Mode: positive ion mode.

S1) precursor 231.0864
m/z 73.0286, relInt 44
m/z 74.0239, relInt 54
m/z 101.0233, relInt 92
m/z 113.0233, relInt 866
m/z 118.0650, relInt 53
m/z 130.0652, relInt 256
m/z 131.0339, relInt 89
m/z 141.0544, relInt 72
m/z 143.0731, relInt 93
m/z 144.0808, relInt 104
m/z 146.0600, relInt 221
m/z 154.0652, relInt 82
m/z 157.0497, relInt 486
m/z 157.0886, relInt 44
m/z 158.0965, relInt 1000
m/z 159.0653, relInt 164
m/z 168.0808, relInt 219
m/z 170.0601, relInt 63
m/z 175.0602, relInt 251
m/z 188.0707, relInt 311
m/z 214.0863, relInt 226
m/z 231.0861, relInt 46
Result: Small ions: 159.0653 C7H11O4+, 157.0497 C7H9O4+, 141.0544 C7H9O3+, 131.0339 C5H7O4+, 130.0652 C9H8N+, 118.0650 C8H8N+, 113.0233 C5H5O3+, 101.0233 C4H5O3+, 74.0239 C2H4NO2+. Often a marker: 130.0652 (indole methylene); isomers are possible. No formula scored well. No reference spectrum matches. Retention 8.1 min.

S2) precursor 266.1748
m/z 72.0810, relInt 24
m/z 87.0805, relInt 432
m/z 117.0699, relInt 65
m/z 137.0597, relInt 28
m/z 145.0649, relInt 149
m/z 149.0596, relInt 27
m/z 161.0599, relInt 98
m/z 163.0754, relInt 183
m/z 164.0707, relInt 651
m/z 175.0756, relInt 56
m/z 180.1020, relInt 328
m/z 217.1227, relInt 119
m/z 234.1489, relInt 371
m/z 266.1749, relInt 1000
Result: Ion C15H24NO3+, likely [M+H]+ of C15H23NO3; structure open. Retention 8.1 min.
Peak formulas, by exact mass: 87.0805: C5H11O+ loss of C10H13NO2; 117.0699: C9H9+ loss of C6H15NO3; 137.0597: C8H9O2+ loss of C7H15NO; 145.0649: C10H9O+ loss of C5H15NO2; 149.0596: C9H9O2+ loss of C6H15NO; 163.0754: C10H11O2+ loss of C5H13NO; 164.0707: C9H10NO2+ loss of C6H14O; 180.1020: C10H14NO2+ loss of C5H10O; 217.1227: C14H17O2+ loss of CH7NO; 234.1489: C14H20NO2+ loss of CH4O; 266.1749: C15H24NO3+ precursor

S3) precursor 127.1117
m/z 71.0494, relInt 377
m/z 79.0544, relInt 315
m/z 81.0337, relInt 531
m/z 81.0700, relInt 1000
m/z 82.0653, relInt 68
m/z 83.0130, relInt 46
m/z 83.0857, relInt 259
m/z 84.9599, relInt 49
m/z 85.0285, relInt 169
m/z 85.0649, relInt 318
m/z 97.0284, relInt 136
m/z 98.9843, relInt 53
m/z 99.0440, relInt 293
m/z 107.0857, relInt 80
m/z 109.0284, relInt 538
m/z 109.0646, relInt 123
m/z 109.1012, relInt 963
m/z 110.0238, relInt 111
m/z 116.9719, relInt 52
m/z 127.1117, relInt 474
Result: Ion C8H15O+, likely [M+H]+ of C8H14O; structure open. Retention 8.1 min.
Peak formulas, by exact mass: 71.0494: C4H7O+ loss of C4H8; 79.0544: C6H7+ loss of C2H8O; 81.0700: C6H9+ loss of C2H6O; 83.0857: C6H11+ loss of C2H4O; 85.0649: C5H9O+ loss of C3H6; 109.1012: C8H13+ loss of H2O; 127.1117: C8H15O+ precursor
Ranked candidates for C8H14O [M+H]+: 6-octenal, CC=CCCCCC=O 0.19; Cyclooctanone, O=C1CCCCCCC1 0.05; 6-methylhept-5-enal, CC(C)=CCCCC=O 0.04; 5-Octen-2-one, CCC=CCCC(C)=O 0.03; none of these 0.69

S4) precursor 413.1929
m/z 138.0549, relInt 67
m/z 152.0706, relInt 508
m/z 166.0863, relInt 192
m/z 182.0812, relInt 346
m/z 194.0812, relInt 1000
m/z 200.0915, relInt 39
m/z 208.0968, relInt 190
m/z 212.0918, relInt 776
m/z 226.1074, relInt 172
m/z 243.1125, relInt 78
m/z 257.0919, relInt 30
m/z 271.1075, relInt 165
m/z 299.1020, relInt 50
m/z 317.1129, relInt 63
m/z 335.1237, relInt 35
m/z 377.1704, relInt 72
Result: Small ions: 152.0706 C8H10NO2+, 138.0549 C7H8NO2+. No formula scored well. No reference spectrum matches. Retention 8.3 min.

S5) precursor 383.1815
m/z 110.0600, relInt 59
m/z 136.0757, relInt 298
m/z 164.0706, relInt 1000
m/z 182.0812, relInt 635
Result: Formula candidates: C18H27N2O7+ (score 0.75, explains 100%). If right, neutral C18H26N2O7, [M+H]+. Assuming C18H27N2O7+: fragment formulas: 182.0812 C9H12NO3+, 164.0706 C9H10NO2+, 136.0757 C8H10NO+, 110.0600 C6H8NO+. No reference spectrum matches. Retention 8.3 min.

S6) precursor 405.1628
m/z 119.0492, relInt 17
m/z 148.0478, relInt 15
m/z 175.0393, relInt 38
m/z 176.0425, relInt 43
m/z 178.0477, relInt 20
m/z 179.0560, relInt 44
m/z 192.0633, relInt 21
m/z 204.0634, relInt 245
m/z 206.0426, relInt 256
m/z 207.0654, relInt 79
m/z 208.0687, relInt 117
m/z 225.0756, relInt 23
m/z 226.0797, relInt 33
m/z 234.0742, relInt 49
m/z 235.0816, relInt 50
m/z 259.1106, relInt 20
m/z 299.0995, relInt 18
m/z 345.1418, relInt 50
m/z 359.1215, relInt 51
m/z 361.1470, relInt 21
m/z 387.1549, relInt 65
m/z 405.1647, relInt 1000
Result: Mass differences fit C2H6O to 359.1215, C2H4O2 to 345.1418. Formula candidates: C18H26N2NaO7+ (score 0.70, explains 88%). If right, neutral C18H26N2O7, [M+Na]+. Assuming C18H26N2NaO7+: assigned ions: 359.1215 C16H20N2NaO6+, 345.1418 C16H22N2NaO5+, 299.0995 C14H16N2NaO4+, 235.0816 C9H15O7+, 234.0742 C10H13NNaO4+, 225.0756 C11H13O5+, 207.0654 C11H11O4+, 206.0426 C8H9NNaO4+, 204.0634 C9H11NNaO3+, 192.0633 C8H11NNaO3+, 179.0560 C6H11O6+, 178.0477 C7H9NNaO3+, 175.0393 C10H7O3+, 119.0492 C8H7O+. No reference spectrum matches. Retention 8.3 min.

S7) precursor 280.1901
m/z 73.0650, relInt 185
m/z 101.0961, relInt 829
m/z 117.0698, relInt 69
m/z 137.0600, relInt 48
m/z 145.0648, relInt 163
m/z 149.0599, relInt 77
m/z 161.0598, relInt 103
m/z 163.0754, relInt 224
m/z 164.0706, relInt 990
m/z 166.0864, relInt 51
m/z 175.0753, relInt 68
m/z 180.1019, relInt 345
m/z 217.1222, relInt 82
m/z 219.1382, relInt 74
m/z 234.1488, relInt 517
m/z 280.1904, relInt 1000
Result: Ion C16H26NO3+, likely [M+H]+ of C16H25NO3; structure open. Retention 8.3 min.
Peak formulas, by exact mass: 73.0650: C4H9O+; 101.0961: C6H13O+ loss of C10H13NO2; 117.0698: C9H9+ loss of C7H17NO3; 137.0600: C8H9O2+ loss of C8H17NO; 145.0648: C10H9O+ loss of C6H17NO2; 149.0599: C9H9O2+ loss of C7H17NO; 163.0754: C10H11O2+ loss of C6H15NO; 164.0706: C9H10NO2+ loss of C7H16O; 166.0864: C9H12NO2+ loss of C7H14O; 180.1019: C10H14NO2+ loss of C6H12O; 217.1222: C14H17O2+ loss of C2H9NO; 219.1382: C14H19O2+ loss of C2H7NO; 234.1488: C14H20NO2+ loss of C2H6O; 280.1904: C16H26NO3+ precursor
Ranked candidates for C16H25NO3 [M+H]+: CCOC(CC1NCCc2cc(O)c(O)cc21)C(C)C (in silico) 0.11; none of these 0.89

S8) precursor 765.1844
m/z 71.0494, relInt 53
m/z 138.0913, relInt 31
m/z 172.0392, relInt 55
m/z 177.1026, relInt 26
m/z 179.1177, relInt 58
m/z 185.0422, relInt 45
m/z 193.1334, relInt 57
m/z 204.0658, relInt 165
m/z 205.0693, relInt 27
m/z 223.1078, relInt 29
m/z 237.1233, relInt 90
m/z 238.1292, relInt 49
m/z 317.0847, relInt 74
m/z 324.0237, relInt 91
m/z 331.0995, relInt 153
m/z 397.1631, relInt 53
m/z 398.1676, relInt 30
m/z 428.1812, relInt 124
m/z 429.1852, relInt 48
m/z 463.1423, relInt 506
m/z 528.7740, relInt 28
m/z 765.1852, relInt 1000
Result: Ion C32H38NaO20+, likely [M+Na]+ of C32H38O20; structure open. Retention 8.4 min.
Peak formulas, by exact mass: 71.0494: C4H7O+; 185.0422: C6H10NaO5+; 317.0847: C11H18NaO9+; 324.0237: C15H9NaO7+•; 331.0995: C12H20NaO9+; 463.1423: C17H28NaO13+; 765.1852: C32H38NaO20+ precursor
Ranked candidates for C32H38O20 [M+Na]+: CC1OC(OCC2OC(Oc3c(-c4ccc(O)c(O)c4)oc4cc(O)cc(O)c4c3=O)C(O)C(OC3OCC(O)(CO)C3O)C2O)C(O)C(O)C1O 0.15; Helicianeoide B, CC1OC(Oc2c(-c3ccc(O)c(O)c3)oc3cc(O)cc(O)c3c2=O)C(OC2OC(COC3OCC(O)C(O)C3O)C(O)C(O)C2O)C(O)C1O 0.10; CC1OC(Oc2c(-c3ccc(O)c(O)c3)oc3cc(O)cc(O)c3c2=O)C(OC2OC(CO)C(O)C(O)C2O)C(OC2OCC(O)C(O)C2O)C1O 0.08; CC1OC(OCC2OC(Oc3c(-c4ccc(O)c(O)c4)oc4cc(O)cc(O)c4c3=O)C(OC3OCC(O)(CO)C3O)C(O)C2O)C(O)C(O)C1O 0.05; none of these 0.62

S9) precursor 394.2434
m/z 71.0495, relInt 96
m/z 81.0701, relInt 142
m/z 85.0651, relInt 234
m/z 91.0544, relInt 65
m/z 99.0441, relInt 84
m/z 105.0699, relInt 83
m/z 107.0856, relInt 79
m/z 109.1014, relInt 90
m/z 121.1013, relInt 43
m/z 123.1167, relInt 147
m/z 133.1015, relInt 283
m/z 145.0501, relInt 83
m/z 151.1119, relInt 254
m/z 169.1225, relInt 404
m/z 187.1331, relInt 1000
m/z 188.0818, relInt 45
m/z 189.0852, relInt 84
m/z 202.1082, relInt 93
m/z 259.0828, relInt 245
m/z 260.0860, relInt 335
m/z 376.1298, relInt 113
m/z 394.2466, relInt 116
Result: Ion C18H36NO8+, likely [M+NH4]+ of C18H32O8; structure open. Retention 8.4 min.
Peak formulas, by exact mass: 71.0495: C4H7O+; 81.0701: C6H9+; 85.0651: C5H9O+; 91.0544: C7H7+; 99.0441: C5H7O2+; 105.0699: C8H9+; 107.0856: C8H11+; 109.1014: C8H13+; 121.1013: C9H13+; 123.1167: C9H15+; 133.1015: C10H13+; 145.0501: C6H9O4+; 151.1119: C10H15O+; 169.1225: C10H17O2+; 187.1331: C10H19O3+; 202.1082: C9H16NO4+ loss of C9H20O4; 394.2466: C18H36NO8+ precursor

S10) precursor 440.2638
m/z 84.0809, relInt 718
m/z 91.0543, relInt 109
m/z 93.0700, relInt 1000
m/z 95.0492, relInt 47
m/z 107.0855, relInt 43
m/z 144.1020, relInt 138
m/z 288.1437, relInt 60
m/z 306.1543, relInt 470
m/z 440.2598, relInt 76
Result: Best ion formula, uncertain: C23H38NO7+. Retention 8.5 min.
Peak formulas, by exact mass: 84.0809: C5H10N+; 91.0543: C7H7+; 93.0700: C7H9+; 95.0492: C6H7O+; 107.0855: C8H11+; 144.1020: C7H14NO2+; 288.1437: C13H22NO6+ loss of C10H16O; 306.1543: C13H24NO7+ loss of C10H14; 440.2598: C23H38NO7+ precursor

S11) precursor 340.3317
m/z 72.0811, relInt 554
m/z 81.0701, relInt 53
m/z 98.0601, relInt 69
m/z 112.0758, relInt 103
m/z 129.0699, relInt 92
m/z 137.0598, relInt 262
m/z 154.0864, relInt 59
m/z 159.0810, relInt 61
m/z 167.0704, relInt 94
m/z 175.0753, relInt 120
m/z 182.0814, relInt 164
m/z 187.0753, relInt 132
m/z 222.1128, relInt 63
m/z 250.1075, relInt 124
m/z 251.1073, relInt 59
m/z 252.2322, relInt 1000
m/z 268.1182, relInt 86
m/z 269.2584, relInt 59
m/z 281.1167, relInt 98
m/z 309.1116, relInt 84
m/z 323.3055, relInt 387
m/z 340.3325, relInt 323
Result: Ion C20H42N3O+, likely [M+H]+ of C20H41N3O; structure open. Retention 8.6 min.
Peak formulas, by exact mass: 72.0811: C4H10N+; 81.0701: C6H9+; 98.0601: C5H8NO+; 112.0758: C6H10NO+; 129.0699: C10H9+; 252.2322: C16H30NO+ loss of C4H12N2; 269.2584: C16H33N2O+ loss of C4H9N; 323.3055: C20H39N2O+ loss of NH3; 340.3325: C20H42N3O+ precursor

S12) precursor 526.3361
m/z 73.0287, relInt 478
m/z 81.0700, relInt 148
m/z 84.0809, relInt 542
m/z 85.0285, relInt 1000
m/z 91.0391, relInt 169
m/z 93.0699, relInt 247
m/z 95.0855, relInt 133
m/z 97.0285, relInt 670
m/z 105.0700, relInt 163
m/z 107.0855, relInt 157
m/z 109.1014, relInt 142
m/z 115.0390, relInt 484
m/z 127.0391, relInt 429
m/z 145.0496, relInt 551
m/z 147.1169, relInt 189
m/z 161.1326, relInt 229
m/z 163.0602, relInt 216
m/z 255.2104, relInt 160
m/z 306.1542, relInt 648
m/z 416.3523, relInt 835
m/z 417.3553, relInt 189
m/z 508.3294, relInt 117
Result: Best ion formula, uncertain: C28H48NO8+. A better scan would help confirm this. Retention 8.6 min.
Peak formulas, by exact mass: 73.0287: C3H5O2+; 81.0700: C6H9+; 84.0809: C5H10N+; 85.0285: C4H5O2+; 91.0391: C3H7O3+; 93.0699: C7H9+; 95.0855: C7H11+; 97.0285: C5H5O2+; 105.0700: C8H9+; 107.0855: C8H11+; 109.1014: C8H13+; 115.0390: C5H7O3+; 127.0391: C6H7O3+; 145.0496: C6H9O4+; 147.1169: C11H15+; 161.1326: C12H17+; 163.0602: C6H11O5+; 255.2104: C19H27+; 306.1542: C13H24NO7+

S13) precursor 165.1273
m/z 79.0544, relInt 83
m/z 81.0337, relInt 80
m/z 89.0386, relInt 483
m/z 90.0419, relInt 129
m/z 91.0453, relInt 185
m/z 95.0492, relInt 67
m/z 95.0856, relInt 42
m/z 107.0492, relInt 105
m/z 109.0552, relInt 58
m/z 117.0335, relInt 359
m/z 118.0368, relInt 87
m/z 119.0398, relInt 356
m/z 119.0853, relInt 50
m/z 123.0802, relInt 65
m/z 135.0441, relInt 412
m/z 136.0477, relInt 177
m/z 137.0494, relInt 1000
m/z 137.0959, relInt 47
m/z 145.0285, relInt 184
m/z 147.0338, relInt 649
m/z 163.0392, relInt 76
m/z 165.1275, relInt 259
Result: Best ion formula, uncertain: C11H17O+. Much of the strong signal is not assigned to this ion. Retention 8.7 min.

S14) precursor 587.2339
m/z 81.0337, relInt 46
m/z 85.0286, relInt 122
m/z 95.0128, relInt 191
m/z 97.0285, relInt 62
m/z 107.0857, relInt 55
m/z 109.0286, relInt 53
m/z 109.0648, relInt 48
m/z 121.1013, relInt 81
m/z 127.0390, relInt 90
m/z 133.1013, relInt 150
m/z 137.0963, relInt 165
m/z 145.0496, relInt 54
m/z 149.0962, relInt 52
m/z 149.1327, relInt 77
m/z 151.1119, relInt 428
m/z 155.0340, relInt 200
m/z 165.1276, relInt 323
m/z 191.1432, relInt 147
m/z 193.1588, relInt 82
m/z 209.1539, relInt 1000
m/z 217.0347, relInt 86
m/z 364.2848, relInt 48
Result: Ion C27H39O14+, likely [M+H]+ of C27H38O14; structure open. Retention 8.8 min.
Peak formulas, by exact mass: 81.0337: C5H5O+; 85.0286: C4H5O2+; 95.0128: C5H3O2+; 97.0285: C5H5O2+; 107.0857: C8H11+; 109.0286: C6H5O2+; 109.0648: C7H9O+; 121.1013: C9H13+; 127.0390: C6H7O3+; 133.1013: C10H13+; 137.0963: C9H13O+; 145.0496: C6H9O4+; 149.0962: C10H13O+; 149.1327: C11H17+; 151.1119: C10H15O+; 155.0340: C7H7O4+; 165.1276: C11H17O+; 191.1432: C13H19O+; 193.1588: C13H21O+; 209.1539: C13H21O2+; 217.0347: C8H9O7+

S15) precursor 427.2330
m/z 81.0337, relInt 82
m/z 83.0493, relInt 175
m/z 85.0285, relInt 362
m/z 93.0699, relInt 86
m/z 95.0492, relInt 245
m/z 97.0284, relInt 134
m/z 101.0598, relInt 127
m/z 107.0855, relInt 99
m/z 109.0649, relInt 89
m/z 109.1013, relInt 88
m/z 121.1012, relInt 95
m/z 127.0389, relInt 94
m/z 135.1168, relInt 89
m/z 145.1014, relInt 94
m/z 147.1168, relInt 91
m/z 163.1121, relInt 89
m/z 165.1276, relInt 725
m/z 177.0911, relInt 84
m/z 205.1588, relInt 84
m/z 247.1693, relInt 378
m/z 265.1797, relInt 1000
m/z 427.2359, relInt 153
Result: Ion C22H35O8+, likely [M+H]+ of C22H34O8; structure open. Retention 8.9 min.
Peak formulas, by exact mass: 81.0337: C5H5O+; 83.0493: C5H7O+; 85.0285: C4H5O2+; 93.0699: C7H9+; 95.0492: C6H7O+; 97.0284: C5H5O2+; 101.0598: C5H9O2+; 107.0855: C8H11+; 109.0649: C7H9O+; 109.1013: C8H13+; 121.1012: C9H13+; 127.0389: C6H7O3+; 135.1168: C10H15+; 145.1014: C11H13+; 147.1168: C11H15+; 163.1121: C11H15O+; 165.1276: C11H17O+; 177.0911: C11H13O2+; 205.1588: C14H21O+; 247.1693: C16H23O2+ loss of C6H12O6; 265.1797: C16H25O3+ loss of C6H10O5; 427.2359: C22H35O8+ precursor

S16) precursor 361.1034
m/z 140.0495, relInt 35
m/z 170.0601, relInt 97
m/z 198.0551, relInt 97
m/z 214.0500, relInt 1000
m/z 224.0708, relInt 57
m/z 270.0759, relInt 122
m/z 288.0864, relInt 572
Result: Best ion formula, uncertain: C17H17N2O7+. Retention 8.9 min.
Peak formulas, by exact mass: 170.0601: C11H8NO+ loss of C6H9NO6; 198.0551: C12H8NO2+ loss of C5H9NO5; 214.0500: C12H8NO3+ loss of C5H9NO4; 224.0708: C14H10NO2+ loss of C3H7NO5; 270.0759: C15H12NO4+ loss of C2H5NO3; 288.0864: C15H14NO5+ loss of C2H3NO2

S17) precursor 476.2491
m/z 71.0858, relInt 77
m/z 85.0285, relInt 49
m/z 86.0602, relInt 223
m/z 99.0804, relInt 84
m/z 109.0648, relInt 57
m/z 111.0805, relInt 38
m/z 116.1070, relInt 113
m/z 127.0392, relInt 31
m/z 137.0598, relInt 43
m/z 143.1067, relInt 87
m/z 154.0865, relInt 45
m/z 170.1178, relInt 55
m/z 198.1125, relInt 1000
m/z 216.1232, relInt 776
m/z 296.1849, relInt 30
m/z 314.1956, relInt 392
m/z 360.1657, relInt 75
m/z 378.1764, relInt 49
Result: Best ion formula, uncertain: C22H38NO10+. Retention 8.9 min.
Peak formulas, by exact mass: 71.0858: C5H11+; 85.0285: C4H5O2+; 86.0602: C4H8NO+; 99.0804: C6H11O+; 109.0648: C7H9O+; 116.1070: C6H14NO+; 137.0598: C8H9O2+; 143.1067: C8H15O2+; 154.0865: C8H12NO2+; 170.1178: C9H16NO2+; 198.1125: C10H16NO3+; 216.1232: C10H18NO4+; 314.1956: C16H28NO5+ loss of C6H10O5; 360.1657: C16H26NO8+ loss of C6H12O2; 378.1764: C16H28NO9+ loss of C6H10O

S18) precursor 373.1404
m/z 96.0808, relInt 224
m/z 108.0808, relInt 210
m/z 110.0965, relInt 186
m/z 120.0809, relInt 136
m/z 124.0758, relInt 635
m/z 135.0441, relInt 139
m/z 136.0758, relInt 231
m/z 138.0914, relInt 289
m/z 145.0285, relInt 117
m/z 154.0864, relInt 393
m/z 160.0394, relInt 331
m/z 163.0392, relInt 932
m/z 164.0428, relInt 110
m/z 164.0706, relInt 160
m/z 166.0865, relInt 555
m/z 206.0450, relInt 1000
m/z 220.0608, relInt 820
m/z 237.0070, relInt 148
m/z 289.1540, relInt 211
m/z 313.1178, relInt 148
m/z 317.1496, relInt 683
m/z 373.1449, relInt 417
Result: Small ions: 154.0864 C8H12NO2+, 138.0914 C8H12NO+, 136.0758 C8H10NO+, 124.0758 C7H10NO+, 120.0809 C8H10N+, 110.0965 C7H12N+, 108.0808 C7H10N+, 96.0808 C6H10N+. Often a marker: 136.0758 (tyrosine immonium); isomers are possible. Formula candidates: C19H21N2O6+ (score 0.10, explains 97%). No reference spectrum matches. Retention 9.0 min.

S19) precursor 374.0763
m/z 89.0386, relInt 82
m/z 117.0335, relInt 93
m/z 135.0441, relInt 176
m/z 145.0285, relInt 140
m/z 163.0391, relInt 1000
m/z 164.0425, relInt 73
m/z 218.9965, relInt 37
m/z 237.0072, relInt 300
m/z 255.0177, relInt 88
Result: Formula candidates: C15H15F3N3O3S+ (score 0.59, explains 97%). If right, neutral C15H14F3N3O3S, [M+H]+. Assuming C15H15F3N3O3S+: main product ions: 135.0441 C8H7O2+, 117.0335 C8H5O+, 89.0386 C7H5+. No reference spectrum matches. Retention 9.0 min.

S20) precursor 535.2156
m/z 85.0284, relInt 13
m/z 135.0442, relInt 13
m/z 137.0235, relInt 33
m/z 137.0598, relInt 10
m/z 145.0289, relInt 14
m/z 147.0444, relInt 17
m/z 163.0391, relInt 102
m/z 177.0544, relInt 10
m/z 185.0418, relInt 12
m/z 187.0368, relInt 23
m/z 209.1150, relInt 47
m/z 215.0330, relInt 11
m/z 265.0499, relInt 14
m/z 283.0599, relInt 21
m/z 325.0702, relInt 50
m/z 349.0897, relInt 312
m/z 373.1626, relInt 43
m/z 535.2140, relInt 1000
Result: Best ion formula, uncertain: C25H36NaO11+. Retention 9.1 min.
Peak formulas, by exact mass: 85.0284: C4H5O2+; 135.0442: C8H7O2+; 137.0235: C7H5O3+; 145.0289: C9H5O2+; 147.0444: C9H7O2+; 163.0391: C9H7O3+; 187.0368: C9H8NaO3+; 209.1150: C10H18NaO3+; 265.0499: C16H9O4+; 283.0599: C16H11O5+; 349.0897: C15H18NaO8+ loss of C10H18O3; 373.1626: C19H26NaO6+ loss of C6H10O5; 535.2140: C25H36NaO11+ precursor

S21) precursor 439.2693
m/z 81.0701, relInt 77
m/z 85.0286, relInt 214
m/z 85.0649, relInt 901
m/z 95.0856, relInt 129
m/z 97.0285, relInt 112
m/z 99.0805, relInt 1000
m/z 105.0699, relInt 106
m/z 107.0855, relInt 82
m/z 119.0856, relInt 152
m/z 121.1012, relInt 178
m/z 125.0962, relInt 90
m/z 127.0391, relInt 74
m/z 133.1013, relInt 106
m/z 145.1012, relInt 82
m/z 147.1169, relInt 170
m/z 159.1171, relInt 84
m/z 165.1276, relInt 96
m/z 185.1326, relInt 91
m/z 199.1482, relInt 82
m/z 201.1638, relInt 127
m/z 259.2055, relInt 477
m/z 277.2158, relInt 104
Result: Best ion formula, uncertain: C24H39O7+. Retention 9.2 min.
Peak formulas, by exact mass: 81.0701: C6H9+; 85.0286: C4H5O2+; 85.0649: C5H9O+; 95.0856: C7H11+; 97.0285: C5H5O2+; 99.0805: C6H11O+; 105.0699: C8H9+; 107.0855: C8H11+; 119.0856: C9H11+; 121.1012: C9H13+; 125.0962: C8H13O+; 127.0391: C6H7O3+; 133.1013: C10H13+; 145.1012: C11H13+; 147.1169: C11H15+; 159.1171: C12H15+; 165.1276: C11H17O+; 185.1326: C14H17+; 199.1482: C15H19+; 201.1638: C15H21+; 259.2055: C18H27O+ loss of C6H12O6; 277.2158: C18H29O2+ loss of C6H10O5

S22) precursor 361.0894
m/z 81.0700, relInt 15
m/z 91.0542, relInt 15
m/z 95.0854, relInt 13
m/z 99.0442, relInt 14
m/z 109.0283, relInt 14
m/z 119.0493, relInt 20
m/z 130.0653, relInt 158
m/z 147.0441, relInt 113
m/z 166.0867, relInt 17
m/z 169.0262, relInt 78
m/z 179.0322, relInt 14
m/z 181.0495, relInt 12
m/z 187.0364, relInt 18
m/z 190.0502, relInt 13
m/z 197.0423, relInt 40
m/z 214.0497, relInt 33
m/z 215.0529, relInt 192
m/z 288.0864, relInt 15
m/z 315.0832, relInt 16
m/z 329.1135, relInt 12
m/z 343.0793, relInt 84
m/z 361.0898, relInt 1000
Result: Likely O=C(C=Cc1ccc(O)cc1)OC1CC(O)(C(=O)O)CC(O)C1O or a close isomer (C16H18O8, [M+Na]+). Retention 9.3 min.
Peak formulas, by exact mass: 81.0700: C6H9+; 91.0542: C7H7+; 95.0854: C7H11+; 99.0442: C5H7O2+; 109.0283: C6H5O2+; 119.0493: C8H7O+; 147.0441: C9H7O2+; 169.0262: C9H6NaO2+ loss of C7H12O6; 179.0322: C7H8NaO4+ loss of C9H10O4; 181.0495: C9H9O4+ loss of C7H9NaO4; 187.0364: C9H8NaO3+ loss of C7H10O5; 197.0423: C7H10NaO5+ loss of C9H8O3; 215.0529: C7H12NaO6+ loss of C9H6O2; 315.0832: C15H16NaO6+ loss of CH2O2; 343.0793: C16H16NaO7+ loss of H2O; 361.0898: C16H18NaO8+ precursor
Ranked candidates for C16H18O8 [M+Na]+: O=C(C=Cc1ccc(O)cc1)OC1CC(O)(C(=O)O)CC(O)C1O 0.46; 4-P-Coumaroylquinic acid, O=C(C=Cc1ccc(O)cc1)OC1C(O)CC(O)(C(=O)O)CC1O 0.11; none of these 0.43

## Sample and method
Organism or sample type: Solanum lycopersicum
MS platform: Q Exactive
Material: Seedling
Method: Scherzo column, positive ESI, Q Exactive
Time: 2 days post planting
Extract: methanol-water (1:1)
Dataset: Tomato Endophyte Positive Mode
